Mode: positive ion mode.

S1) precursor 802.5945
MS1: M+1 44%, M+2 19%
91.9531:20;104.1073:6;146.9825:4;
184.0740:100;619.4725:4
Fragment formulas: 619.4725 C34H68O7P+, 184.0740 C5H15NO4P+, 104.1073 C5H14NO+. Likely the lipid PC 36:2;O (C44H84NO9P, [M+H]+). (p = 0.89). tR 8.7 min. Collision energy 27.5.

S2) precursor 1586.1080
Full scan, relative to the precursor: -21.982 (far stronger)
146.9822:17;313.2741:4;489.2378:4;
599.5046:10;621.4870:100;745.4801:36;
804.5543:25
Best ion formula, uncertain: C88H160N2NaO16P2+. This ion alone may not settle the call. Much of the strong signal is not assigned to this ion. tR 8.8 min. Collision energy 27.5.

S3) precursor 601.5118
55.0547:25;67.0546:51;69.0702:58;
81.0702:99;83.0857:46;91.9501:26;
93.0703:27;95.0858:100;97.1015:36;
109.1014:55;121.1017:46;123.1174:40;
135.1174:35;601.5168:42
Low-mass fragments fit 109.1014 C8H13+, 95.0858 C7H11+, 81.0702 C6H9+, 69.0702 C5H9+, 67.0546 C5H7+. Tentative formulas, best first: C34H69N2O6+ (96% of fragment height). tR 8.9 min. Collision energy 27.5.

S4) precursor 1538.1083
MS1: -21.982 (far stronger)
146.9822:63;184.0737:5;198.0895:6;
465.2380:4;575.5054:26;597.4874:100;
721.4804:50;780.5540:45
Best ion formula, uncertain: C84H160N2NaO16P2+. This ion alone may not settle the call. Much of the strong signal is not assigned to this ion. tR 9.1 min. Collision energy 27.5.

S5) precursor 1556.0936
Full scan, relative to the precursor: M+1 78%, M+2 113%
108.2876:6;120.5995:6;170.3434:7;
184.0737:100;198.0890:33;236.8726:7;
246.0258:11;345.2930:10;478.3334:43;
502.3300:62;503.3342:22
Likely multiply charged ion. This ion alone may not settle the call. (p = 0.90). tR 9.1 min. Collision energy 27.5.

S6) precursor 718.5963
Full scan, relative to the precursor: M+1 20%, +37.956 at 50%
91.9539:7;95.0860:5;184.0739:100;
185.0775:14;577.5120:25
[M+H]+ of SM 35:1;O2, C40H81N2O6P. The selected precursor is its M+1 isotope peak. (p = 0.93). tR 9.5 min. Collision energy 27.5.

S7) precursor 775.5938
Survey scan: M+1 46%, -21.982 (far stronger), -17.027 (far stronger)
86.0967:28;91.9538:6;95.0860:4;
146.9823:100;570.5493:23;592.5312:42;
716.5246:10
Best ion formula, uncertain: C42H84N2O8P+. This ion alone may not settle the call. Much of the strong signal is not assigned to this ion. tR 9.6 min. Collision energy 27.5.

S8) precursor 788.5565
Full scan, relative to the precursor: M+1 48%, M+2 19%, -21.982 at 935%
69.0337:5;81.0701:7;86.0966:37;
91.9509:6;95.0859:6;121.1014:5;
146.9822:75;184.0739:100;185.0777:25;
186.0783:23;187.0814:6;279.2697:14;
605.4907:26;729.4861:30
Losses from the precursor: C3H9N to 729.4861. Fragments: 729.4861 C41H71NaO7P+, 146.9822 C2H5NaO4P+, 86.0966 C5H12N+. Best ion formula, uncertain: C44H80NNaO7P+. Class: Glycerophospholipids. (p = 0.81). tR 9.9 min. Collision energy 27.5.

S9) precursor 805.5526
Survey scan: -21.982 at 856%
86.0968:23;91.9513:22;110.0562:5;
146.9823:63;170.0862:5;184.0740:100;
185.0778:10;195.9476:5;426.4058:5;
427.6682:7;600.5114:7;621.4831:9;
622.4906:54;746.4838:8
Likely the lipid PC 38:7 (C46H78NO8P, [M+H]+). The selected precursor is its M+1 isotope peak. (p = 0.79). tR 9.9 min. Collision energy 27.5.

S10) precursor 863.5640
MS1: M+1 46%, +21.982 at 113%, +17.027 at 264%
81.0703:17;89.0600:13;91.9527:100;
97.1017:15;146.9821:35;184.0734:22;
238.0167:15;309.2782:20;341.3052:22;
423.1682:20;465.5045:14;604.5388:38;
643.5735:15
Ion formula C45H84O13P+; adduct and structure open. Class: Glycerophospholipids. A better scan would help confirm this. (p = 0.90). tR 9.9 min. Collision energy 27.5.

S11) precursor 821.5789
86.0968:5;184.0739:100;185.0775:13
Tentatively the lipid PC 38:7 (C46H78NO8P, [M+NH4]+). This ion alone may not settle the call. (p = 0.56) The spectrum may be mixed. tR 10.0 min. Collision energy 27.5.

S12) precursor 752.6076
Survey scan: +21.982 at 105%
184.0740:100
No annotation. tR 10.0 min. Collision energy 27.5.

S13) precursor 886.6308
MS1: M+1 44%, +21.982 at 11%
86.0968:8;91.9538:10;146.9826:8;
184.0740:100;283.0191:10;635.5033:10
C52H89NO8P+; most likely C52H88NO8P as [M+H]+. No structure assigned. Class: Glycerophospholipids. (p = 0.84). tR 10.1 min. Collision energy 27.5.

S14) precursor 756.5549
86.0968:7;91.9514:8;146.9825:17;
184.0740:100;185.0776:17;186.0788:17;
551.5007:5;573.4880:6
Main product ions: 184.0740 C5H15NO4P+, 86.0968 C5H12N+. C42H79NO8P+; most likely C42H78NO8P as [M+H]+. No structure assigned. Class: Glycerophospholipids. (p = 0.93) The spectrum may be mixed. tR 10.1 min. Collision energy 27.5.

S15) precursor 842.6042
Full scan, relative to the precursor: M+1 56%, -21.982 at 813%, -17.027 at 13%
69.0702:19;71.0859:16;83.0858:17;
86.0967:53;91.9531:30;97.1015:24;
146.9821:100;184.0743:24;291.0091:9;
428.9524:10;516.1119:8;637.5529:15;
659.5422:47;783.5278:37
Peaks explained: 783.5278 C45H77NaO7P+, 146.9821 C2H5NaO4P+, 97.1015 C7H13+, 86.0967 C5H12N+. C48H86NNaO7P+; most likely C48H86NO7P as [M+Na]+. No structure assigned. Class: Glycerophospholipids. (p = 0.87). tR 10.3 min. Collision energy 27.5.

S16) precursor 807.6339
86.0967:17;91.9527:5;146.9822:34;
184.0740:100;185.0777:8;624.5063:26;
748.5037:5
Assigned ions: 184.0740 C5H15NO4P+, 86.0967 C5H12N+. Tentatively the lipid SM 42:5;O2 (C47H87N2O6P, [M+H]+). (p = 0.68) The spectrum may be mixed. tR 10.3 min. Collision energy 27.5.

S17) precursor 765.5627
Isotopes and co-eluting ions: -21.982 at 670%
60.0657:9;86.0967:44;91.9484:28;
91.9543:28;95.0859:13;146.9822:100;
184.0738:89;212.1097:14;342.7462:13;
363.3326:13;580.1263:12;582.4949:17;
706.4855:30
Tentatively the lipid PC O-34:3 (C42H80NO7P, [M+Na]+). The selected precursor is its M+1 isotope peak. (p = 0.68). tR 10.3 min. Collision energy 27.5.

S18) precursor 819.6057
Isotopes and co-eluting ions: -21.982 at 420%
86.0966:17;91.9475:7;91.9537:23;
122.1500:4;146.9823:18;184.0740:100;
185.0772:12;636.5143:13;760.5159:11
Tentatively the lipid PC O-40:7 (C48H84NO7P, [M+H]+). The selected precursor is its M+1 isotope peak. (p = 0.59). tR 10.3 min. Collision energy 27.5.

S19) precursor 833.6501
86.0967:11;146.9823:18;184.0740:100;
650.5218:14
Main product ions: 184.0740 C5H15NO4P+, 86.0967 C5H12N+. Tentatively the lipid SM 44:6;O2 (C49H89N2O6P, [M+H]+). (p = 0.58) The spectrum may be mixed. tR 10.3 min. Collision energy 27.5.

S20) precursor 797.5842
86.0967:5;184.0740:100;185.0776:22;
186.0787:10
Fragment formulas: 184.0740 C5H15NO4P+, 86.0967 C5H12N+. Likely the lipid PC 36:5 (C44H78NO8P, [M+NH4]+). (p = 0.75) The spectrum may be mixed. tR 10.3 min. Collision energy 27.5.

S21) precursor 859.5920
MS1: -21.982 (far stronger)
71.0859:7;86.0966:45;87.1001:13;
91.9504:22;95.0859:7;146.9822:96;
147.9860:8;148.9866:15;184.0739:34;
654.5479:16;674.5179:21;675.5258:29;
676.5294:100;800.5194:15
Losses from the precursor: C3H9N to 800.5194. Low-mass fragments fit 95.0859 C7H11+, 86.0966 C5H12N+, 71.0859 C5H11+. tR 10.4 min. Collision energy 27.5.

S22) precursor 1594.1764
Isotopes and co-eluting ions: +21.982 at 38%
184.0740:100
Likely the lipid PC 36:2 (C44H84NO8P, [2M+Na]+). This ion alone may not settle the call. (p = 0.86). tR 10.5 min. Collision energy 27.5.

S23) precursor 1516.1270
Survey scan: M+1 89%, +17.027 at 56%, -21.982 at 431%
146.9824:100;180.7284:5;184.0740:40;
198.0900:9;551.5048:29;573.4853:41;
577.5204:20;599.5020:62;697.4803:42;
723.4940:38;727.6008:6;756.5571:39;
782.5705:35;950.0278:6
Best ion formula, uncertain: C84H161N2O16P2+. This ion alone may not settle the call. Much of the strong signal is not assigned to this ion. tR 10.6 min. Collision energy 27.5.

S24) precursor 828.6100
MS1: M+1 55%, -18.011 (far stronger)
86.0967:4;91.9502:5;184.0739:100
Likely the lipid PC 38:3;O (C46H86NO9P, [M+H]+). (p = 0.72). tR 10.6 min. Collision energy 27.5.

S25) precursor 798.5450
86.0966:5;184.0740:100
C42H82KNO8P+; most likely C42H82NO8P as [M+K]+. No structure assigned. Class: Glycerophospholipids. A better scan would help confirm this. (p = 0.80) The spectrum may be mixed. tR 10.7 min. Collision energy 27.5.

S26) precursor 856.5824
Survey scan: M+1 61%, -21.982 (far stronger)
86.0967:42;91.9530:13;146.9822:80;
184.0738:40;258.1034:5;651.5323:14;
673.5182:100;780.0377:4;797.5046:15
Fragment formulas: 146.9822 C2H5NaO4P+, 86.0967 C5H12N+. C48H84NNaO8P+; most likely C48H84NO8P as [M+Na]+. No structure assigned. Class: Glycerophospholipids. (p = 0.90). tR 10.7 min. Collision energy 27.5.

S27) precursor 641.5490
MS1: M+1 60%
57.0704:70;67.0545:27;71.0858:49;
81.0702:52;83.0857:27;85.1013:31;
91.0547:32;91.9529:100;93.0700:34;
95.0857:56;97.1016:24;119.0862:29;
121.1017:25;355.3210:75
Peaks explained: 355.3210 C22H43O3+, 95.0857 C7H11+, 57.0704 C4H9+. Best ion formula, uncertain: C42H73O4+. (p = 0.78). tR 10.8 min. Collision energy 27.5.

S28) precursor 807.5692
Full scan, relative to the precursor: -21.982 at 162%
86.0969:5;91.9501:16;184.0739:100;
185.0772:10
Tentatively the lipid PC 38:6 (C46H80NO8P, [M+H]+). The selected precursor is its M+1 isotope peak. (p = 0.56). tR 10.8 min. Collision energy 27.5.

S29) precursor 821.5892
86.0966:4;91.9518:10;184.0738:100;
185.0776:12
Best ion formula, uncertain: C47H83NO8P+. The spectrum may be mixed. tR 10.9 min. Collision energy 27.5.

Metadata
Source: Mus musculus
MS platform: Thermo Q Exactive Orbitrap
Medium: control diet
Material: blood plasma
Treatment: dimethyl fumarate
Sample: diet: ctrl
Data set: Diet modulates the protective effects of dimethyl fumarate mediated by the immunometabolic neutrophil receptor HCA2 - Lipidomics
